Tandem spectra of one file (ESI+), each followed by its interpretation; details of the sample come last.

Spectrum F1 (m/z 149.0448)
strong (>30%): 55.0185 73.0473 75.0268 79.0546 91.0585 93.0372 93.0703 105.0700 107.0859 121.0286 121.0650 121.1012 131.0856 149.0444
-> Low-mass fragments fit 79.0546 C6H7+. Eluted at 2.6 min.

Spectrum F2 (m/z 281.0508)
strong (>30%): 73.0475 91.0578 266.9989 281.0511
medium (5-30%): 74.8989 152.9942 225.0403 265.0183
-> Reads as siloxane background ion. Confidence 0.95. Eluted at 2.7 min.

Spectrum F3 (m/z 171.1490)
strong (>30%): 72.0449 [C3H6NO+ (C6H13N lost)] 89.0713 [C3H9N2O+ (C6H10 lost)] 143.0854 171.1489 [C9H19N2O+ (precursor)]
medium (5-30%): 55.0549 [C4H7+] 83.0860 [C6H11+ (C3H8N2O lost)] 129.0698 142.0775 144.0804 156.0930
weak (<5%): 128.0620
-> Ion C9H19N2O+, likely [M+H]+ of C9H18N2O; structure open. Confidence 0.89. Eluted at 2.7 min.
Possible structures for C9H18N2O [M+H]+ (probability): 3-Cyclohexyl-1,1-dimethylurea, CN(C)C(=O)NC1CCCCC1: 24%; something else: 76%

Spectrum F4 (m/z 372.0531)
strong (>30%): 299.0785 [C16H13NO5+•] 313.0163 [C16H9O5S+ (C2H5NO lost)] 330.0425 [C16H12NO5S+ (C2H2O lost)] 372.0531 [C18H14NO6S+ (precursor)]
medium (5-30%): 74.0968 91.0576 182.0494 221.7463 286.0100 298.0682 299.0220 315.0191 [C15H9NO5S+•] 316.0635 [C16H14NO4S+ (C2O2 lost)] 357.0301 [C17H11NO6S+•]
-> Ion C18H14NO6S+, likely [M+H]+ of C18H13NO6S; structure open. A better scan would help confirm this. Confidence 0.75. Eluted at 2.8 min.

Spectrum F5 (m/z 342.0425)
strong (>30%): 283.0056 300.0321 [C15H10NO4S+ (C2H2O lost)] 342.0425 [C17H12NO5S+ (precursor)]
medium (5-30%): 164.0164 [C8H6NOS+] 165.0242 [C8H7NOS+•] 269.0271 [C15H9O3S+ (C2H3NO2 lost)] 269.0679 [C15H11NO4+•] 286.0529 [C15H12NO3S+ (C2O2 lost)] 297.0208
weak (<5%): 241.0309 255.0105 314.0482 [C16H12NO4S+ (CO lost)] 324.0320 [C17H10NO4S+ (H2O lost)]
-> Best ion formula, uncertain: C17H12NO5S+. Confidence 0.66. Eluted at 2.9 min.

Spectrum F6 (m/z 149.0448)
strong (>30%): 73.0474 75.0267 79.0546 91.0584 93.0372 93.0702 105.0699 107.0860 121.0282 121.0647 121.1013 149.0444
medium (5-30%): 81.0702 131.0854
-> Low-mass fragments fit 79.0546 C6H7+. Eluted at 2.9 min.

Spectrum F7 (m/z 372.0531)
strong (>30%): 313.0160 [C16H9O5S+ (C2H5NO lost)] 330.0424 [C16H12NO5S+ (C2H2O lost)] 372.0534 [C18H14NO6S+ (precursor)]
medium (5-30%): 91.0577 105.0338 [C7H5O+] 106.0370 285.0215 [C15H9O4S+ (C3H5NO2 lost)] 299.0770 312.0324 [C16H10NO4S+ (C2H4O2 lost)] 312.0872 [C17H14NO5+ (COS lost)] 316.0634 [C16H14NO4S+ (C2O2 lost)] 334.0827 340.0291 354.0433 [C18H12NO5S+ (H2O lost)]
-> Ion C18H14NO6S+, likely [M+H]+ of C18H13NO6S; structure open. Confidence 0.77. Eluted at 3.0 min.

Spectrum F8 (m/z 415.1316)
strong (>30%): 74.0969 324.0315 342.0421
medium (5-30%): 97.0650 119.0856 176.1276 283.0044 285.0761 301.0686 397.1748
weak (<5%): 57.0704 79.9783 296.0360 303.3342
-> Low-mass fragments fit 119.0856 C9H11+, 97.0650 C6H9O+, 74.0969 C4H12N+. Eluted at 3.0 min.

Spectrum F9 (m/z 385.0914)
strong (>30%): 270.0518 [C15H10O5+•] 271.0597 [C15H11O5+] 385.0915 [C20H17O8+ (precursor)]
medium (5-30%): 255.0647 [C15H11O4+] 295.0596 [C17H11O5+ (C3H6O3 lost)] 309.0751 [C18H13O5+ (C2H4O3 lost)] 323.0544 [C18H11O6+ (C2H6O2 lost)] 325.0701 [C18H13O6+ (C2H4O2 lost)] 327.0860 [C18H15O6+ (C2H2O2 lost)] 337.0705 [C19H13O6+ (CH4O2 lost)] 367.0824 [C20H15O7+ (H2O lost)]
weak (<5%): 137.0234 [C7H5O3+] 281.0444 [C16H9O5+]
-> Ion C20H17O8+, likely [M+H]+ of C20H16O8; structure open. Confidence 0.85. Eluted at 3.0 min.

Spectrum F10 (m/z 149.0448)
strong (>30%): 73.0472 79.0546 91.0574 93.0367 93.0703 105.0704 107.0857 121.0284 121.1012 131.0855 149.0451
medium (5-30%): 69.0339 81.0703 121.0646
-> Low-mass fragments fit 79.0546 C6H7+, 69.0339 C4H5O+. Eluted at 3.0 min.

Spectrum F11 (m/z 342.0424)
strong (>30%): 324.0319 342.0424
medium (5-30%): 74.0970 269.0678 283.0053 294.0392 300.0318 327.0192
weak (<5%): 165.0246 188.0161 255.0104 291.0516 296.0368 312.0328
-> Mass differences fit H2O to 324.0319, C2H2O to 300.0318. Formula candidates: C9H16N3O7S2+ (89% of fragment height). Eluted at 3.0 min.

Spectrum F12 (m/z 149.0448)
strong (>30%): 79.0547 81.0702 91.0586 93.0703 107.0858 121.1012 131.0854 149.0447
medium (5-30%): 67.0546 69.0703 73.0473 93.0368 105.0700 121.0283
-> Low-mass fragments fit 79.0547 C6H7+. Eluted at 3.1 min.

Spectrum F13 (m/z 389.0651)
strong (>30%): 361.0703 [C21H13O6+ (CO lost)]
medium (5-30%): 287.0695 315.0638 319.0595 [C19H11O5+ (C3H2O2 lost)] 333.0752 [C20H13O5+ (C2O2 lost)] 343.0606 [C21H11O5+ (CH2O2 lost)] 347.0544 [C20H11O6+ (C2H2O lost)] 389.0657 [C22H13O7+ (precursor)]
weak (<5%): 179.0694
-> Ion C22H13O7+, likely [M+H]+ of C22H12O7; structure open. Confidence 0.72. Eluted at 3.2 min.

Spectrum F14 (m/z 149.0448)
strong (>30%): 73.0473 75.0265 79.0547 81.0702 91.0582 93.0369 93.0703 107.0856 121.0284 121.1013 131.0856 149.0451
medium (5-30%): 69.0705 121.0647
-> Low-mass fragments fit 79.0547 C6H7+. Eluted at 3.2 min.

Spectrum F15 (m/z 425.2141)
strong (>30%): 263.1249 [C13H20NaO4+] 293.1355 [C14H22NaO5+] 393.1873
medium (5-30%): 125.0211 [C4H6NaO3+] 165.0521 [C7H10NaO3+] 209.0778 [C9H14NaO4+] 249.1470 [C13H22NaO3+] 267.1187 277.1389 295.1515 [C14H24NaO5+] 375.1771 391.2083 425.2127 [C20H34NaO8+ (precursor)]
-> Best ion formula, uncertain: C20H34NaO8+. The call may need more than this one scan. Confidence 0.63. Eluted at 3.3 min.

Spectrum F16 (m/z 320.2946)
strong (>30%): 58.0658 [C3H8N+] 91.0546 [C7H7+] 228.2319 [C14H30NO+ (C7H8 lost)] 320.2942 [C21H38NO+ (precursor)]
weak (<5%): 212.2367 [C14H30N+]
-> Ion C21H38NO+, likely [M]+ of C21H38NO; structure open. Confidence 0.95. Eluted at 3.3 min.
Possible structures for C21H38NO [M]+ (probability): benzyl-(12-hydroxydodecyl)-dimethylazanium, C[N+](C)(CCCCCCCCCCCCO)Cc1ccccc1: 30%; benzyl-(2-hydroxydodecyl)-dimethylazanium, CCCCCCCCCCC(O)C[N+](C)(C)Cc1ccccc1: 12%; benzyl-(11-hydroxydodecyl)-dimethylazanium, CC(O)CCCCCCCCCC[N+](C)(C)Cc1ccccc1: 10%; something else: 48%

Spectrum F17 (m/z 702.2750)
strong (>30%): 74.0605 [C3H8NO+] 100.0760 [C5H10NO+] 113.0599 [C6H9O2+] 118.0863 [C5H12NO2+] 144.1018 [C7H14NO2+] 162.1124 [C7H16NO3+] 334.0829 349.1066 [C21H17O5+] 393.0961
medium (5-30%): 85.0651 [C5H9O+] 132.1019 [C6H14NO2+] 320.0666 335.0908 [C20H15O5+] 361.0705 [C21H13O6+]
-> Tentatively CCC1(O)CC(OC2CC(NC)C(OC3CC(O)C(O)C(C)O3)C(C)O2)c2c(cc3c(c2O)C(=O)c2c(O)ccc(O)c2C3=O)C1C(=O)OC or a related isomer (C35H43NO14, [M+H]+). Confidence 0.52. Eluted at 3.4 min.
Possible structures for C35H43NO14 [M+H]+ (probability): CCC1(O)CC(OC2CC(NC)C(OC3CC(O)C(O)C(C)O3)C(C)O2)c2c(cc3c(c2O)C(=O)c2c(O)ccc(O)c2C3=O)C1C(=O)OC: 29%; something else: 71%

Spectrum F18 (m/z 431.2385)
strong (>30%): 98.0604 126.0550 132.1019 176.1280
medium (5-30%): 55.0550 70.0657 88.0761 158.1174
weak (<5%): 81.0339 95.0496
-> Formula candidates: C20H35N2O8+ (87% of fragment height). Under C20H35N2O8+: main product ions: 176.1280 C8H18NO3+, 158.1174 C8H16NO2+, 132.1019 C6H14NO2+, 126.0550 C6H8NO2+, 98.0604 C5H8NO+, 95.0496 C6H7O+, 88.0761 C4H10NO+, 81.0339 C5H5O+, 70.0657 C4H8N+, 55.0550 C4H7+. Eluted at 3.4 min.

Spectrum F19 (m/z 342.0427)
strong (>30%): 342.0426 [C17H12NO5S+ (precursor)]
medium (5-30%): 267.0527 [C15H9NO4+•] 269.0680 [C15H11NO4+•] 283.0056 300.0322 [C15H10NO4S+ (C2H2O lost)]
weak (<5%): 74.0970 164.0161 [C8H6NOS+] 165.0243 [C8H7NOS+•] 255.0098 268.0609 [C15H10NO4+ (C2H2OS lost)] 269.0263 [C15H9O3S+ (C2H3NO2 lost)] 272.0360 286.0528 [C15H12NO3S+ (C2O2 lost)] 297.0200
-> Best ion formula, uncertain: C17H12NO5S+. Confidence 0.66. Eluted at 3.4 min.

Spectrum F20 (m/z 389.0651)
strong (>30%): 361.0700 [C21H13O6+ (CO lost)]
medium (5-30%): 315.0647 [C20H11O4+ (C2H2O3 lost)] 319.0597 [C19H11O5+ (C3H2O2 lost)] 333.0753 [C20H13O5+ (C2O2 lost)] 343.0596 [C21H11O5+ (CH2O2 lost)] 347.0546 [C20H11O6+ (C2H2O lost)] 389.0649 [C22H13O7+ (precursor)]
-> Ion C22H13O7+, likely [M+H]+ of C22H12O7; structure open. Confidence 0.72. Eluted at 3.4 min.

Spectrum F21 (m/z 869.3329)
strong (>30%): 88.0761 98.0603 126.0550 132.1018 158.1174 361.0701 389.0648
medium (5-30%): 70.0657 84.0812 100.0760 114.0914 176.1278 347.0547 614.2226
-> Low-mass fragments fit 158.1174 C8H16NO2+, 132.1018 C6H14NO2+, 126.0550 C6H8NO2+, 114.0914 C6H12NO+, 100.0760 C5H10NO+, 98.0603 C5H8NO+, 88.0761 C4H10NO+, 84.0812 C5H10N+. Eluted at 3.4 min.

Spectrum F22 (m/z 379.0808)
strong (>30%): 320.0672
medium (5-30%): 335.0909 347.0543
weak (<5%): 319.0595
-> Composition C21H15O7+; not identified further. Possibly formed in the source. Eluted at 3.4 min.

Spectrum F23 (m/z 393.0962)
strong (>30%): 268.0965 334.0831 [C20H14O5+•] 349.1065 [C21H17O5+ (CO2 lost)]
medium (5-30%): 319.0598 [C19H11O5+ (C3H6O2 lost)] 320.0670 333.0743 361.0705 [C21H13O6+ (CH4O lost)] 365.1495 393.0940 [C22H17O7+ (precursor)]
weak (<5%): 321.0745
-> Best ion formula, uncertain: C22H17O7+. Possibly formed in the source. Confidence 0.75. Eluted at 3.4 min.

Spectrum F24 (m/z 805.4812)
strong (>30%): 85.0764 [C4H9N2+] 139.1229 [C8H15N2+] 161.0911 442.2412
medium (5-30%): 70.0655 [C4H8N+] 90.0551 [C3H8NO2+] 129.0662 [C5H9N2O2+] 141.0655 [C6H9N2O2+] 207.1115 [C9H13N5O+•] 235.1689 [C15H23O2+] 364.2451 448.3146 476.3104 787.4675
-> Ion C39H65N8O10+, likely [M+H]+ of C39H64N8O10; structure open. Confidence 0.74. Eluted at 3.4 min.

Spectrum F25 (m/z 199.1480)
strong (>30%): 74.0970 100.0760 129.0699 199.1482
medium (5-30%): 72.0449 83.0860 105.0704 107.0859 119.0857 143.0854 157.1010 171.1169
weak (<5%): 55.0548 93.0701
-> Composition C15H19+; not identified further. Eluted at 3.4 min.

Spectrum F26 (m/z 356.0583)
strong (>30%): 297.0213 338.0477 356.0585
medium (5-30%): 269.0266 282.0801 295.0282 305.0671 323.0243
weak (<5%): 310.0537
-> Mass differences fit H2O to 338.0477. Formula candidates: C18H14NO5S+ (70% of fragment height). Top candidate: [M+H]+ of C18H13NO5S. Under C18H14NO5S+: main product ions: 338.0477 C18H12NO4S+, 310.0537 C17H12NO3S+, 297.0213 C16H9O4S+, 269.0266 C15H9O3S+. Eluted at 3.4 min.

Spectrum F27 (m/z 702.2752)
strong (>30%): 100.0760 [C5H10NO+] 113.0599 [C6H9O2+] 118.0864 [C5H12NO2+] 144.1018 [C7H14NO2+] 162.1124 [C7H16NO3+] 334.0831 [C20H14O5+•] 349.1066 [C21H17O5+] 393.0964 [C22H17O7+]
medium (5-30%): 67.0548 [C5H7+] 74.0606 [C3H8NO+] 85.0653 [C5H9O+] 95.0494 [C6H7O+] 320.0678 [C19H12O5+•] 361.0703 [C21H13O6+]
-> Tentatively CCC1(O)CC(OC2CC(NC)C(OC3CC(O)C(O)C(C)O3)C(C)O2)c2c(cc3c(c2O)C(=O)c2c(O)ccc(O)c2C3=O)C1C(=O)OC or a related isomer (C35H43NO14, [M+H]+). Class: Anthracyclines. Confidence 0.52. Eluted at 3.4 min.
Possible structures for C35H43NO14 [M+H]+ (probability): CCC1(O)CC(OC2CC(NC)C(OC3CC(O)C(O)C(C)O3)C(C)O2)c2c(cc3c(c2O)C(=O)c2c(O)ccc(O)c2C3=O)C1C(=O)OC: 29%; something else: 71%

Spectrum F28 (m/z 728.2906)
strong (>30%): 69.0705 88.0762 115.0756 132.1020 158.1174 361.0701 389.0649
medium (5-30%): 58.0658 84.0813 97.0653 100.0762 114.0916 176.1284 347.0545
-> Formula candidates: C37H46NO14+ (77% of fragment height). Under C37H46NO14+: fragment formulas: 389.0649 C22H13O7+, 361.0701 C21H13O6+, 347.0545 C20H11O6+, 176.1284 C8H18NO3+, 158.1174 C8H16NO2+, 115.0756 C6H11O2+, 97.0653 C6H9O+, 69.0705 C5H9+. Eluted at 3.5 min.

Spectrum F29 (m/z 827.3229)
strong (>30%): 88.0761 [C4H10NO+] 98.0603 [C5H8NO+] 126.0550 [C6H8NO2+] 132.1018 [C6H14NO2+] 158.1174 [C8H16NO2+] 320.0674 [C19H12O5+•] 335.0908 379.0806 [C21H15O7+]
medium (5-30%): 70.0657 [C4H8N+] 84.0812 [C5H10N+] 100.0760 [C5H10NO+] 114.0915 [C6H12NO+] 176.1280 [C8H18NO3+] 347.0544 [C20H11O6+]
-> Ion C41H51N2O16+, likely [M+H]+ of C41H50N2O16; structure open. Confidence 0.97. Eluted at 3.5 min.

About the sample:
Source: Streptomyces sp.
Acquired on: Q Exactive HF
Title: Tuebingen Natural Product discover Class
Accession: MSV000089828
